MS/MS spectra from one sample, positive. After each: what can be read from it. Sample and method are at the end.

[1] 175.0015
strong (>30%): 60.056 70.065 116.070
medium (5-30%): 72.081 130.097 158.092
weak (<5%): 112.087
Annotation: No confident match or formula. tR 0.3 min.

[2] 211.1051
strong (>30%): 211.105 [precursor]
medium (5-30%): 67.054 [C5H7+] 70.065 [C4H8N+] 72.081 [C4H10N+] 84.081 [C5H10N+] 86.096 [C5H12N+] 112.037 [C3H7NNaO2+ (loss of C5H9NO)] 133.034 137.045 151.001 166.084 [C7H13NNaO2+ (loss of CH3NO)] 169.011 180.883 193.973
Annotation: Ion C8H16N2NaO3+, likely [M+Na]+ of C8H16N2O3; structure open. A better scan would help confirm this. Confidence 0.82. tR 0.3 min.

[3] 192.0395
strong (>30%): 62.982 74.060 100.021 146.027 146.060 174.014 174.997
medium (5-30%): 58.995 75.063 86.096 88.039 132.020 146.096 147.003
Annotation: Fragments with one fitting formula: 88.039 C3H6NO2+. tR 0.3 min.

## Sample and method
Sample origin: Mus musculus
MS platform: Q Exactive
Health: Chagas disease (infected)
Material: stomach tissue
Method: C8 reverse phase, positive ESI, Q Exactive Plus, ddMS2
Time: 12 days
Stomach position: left
Dataset: Mice GIMap Stomach Positive
MassIVE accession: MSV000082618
